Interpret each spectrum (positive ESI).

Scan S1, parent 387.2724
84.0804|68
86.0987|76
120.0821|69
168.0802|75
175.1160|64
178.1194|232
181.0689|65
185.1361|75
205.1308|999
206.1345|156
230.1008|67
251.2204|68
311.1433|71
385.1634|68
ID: Ion formula C20H36N4NaO2+; adduct and structure open. A better scan would help confirm this. Observed at 4.1 min.
Peak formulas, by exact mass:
  84.0804 C5H10N+
  168.0802 C12H10N+
  178.1194 C9H17NNaO+
  181.0689 C5H10N4NaO2+
  185.1361 C6H18N4NaO+
  205.1308 C10H18N2NaO+

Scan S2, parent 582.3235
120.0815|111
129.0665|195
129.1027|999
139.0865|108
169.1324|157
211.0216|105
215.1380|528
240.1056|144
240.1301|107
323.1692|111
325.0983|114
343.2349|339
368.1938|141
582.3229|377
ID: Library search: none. No confident formula. By mass alone: 129.1027 C6H13N2O+, 120.0815 C8H10N+. Observed at 2.6 min.

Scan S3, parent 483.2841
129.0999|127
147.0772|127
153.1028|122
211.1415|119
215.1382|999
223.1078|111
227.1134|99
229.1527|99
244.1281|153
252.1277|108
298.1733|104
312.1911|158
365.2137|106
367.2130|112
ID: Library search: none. No confident formula. By mass alone: 153.1028 C8H13N2O+. Observed at 3.7 min.

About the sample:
Organism listed for the study: Homo sapiens
Instrument: maXis
Preparation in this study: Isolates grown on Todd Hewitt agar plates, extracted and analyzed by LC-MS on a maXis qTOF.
Medium: Todd Hewitt agar
Material: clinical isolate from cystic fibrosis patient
Study: CF Strains Todd Hewitt Agar
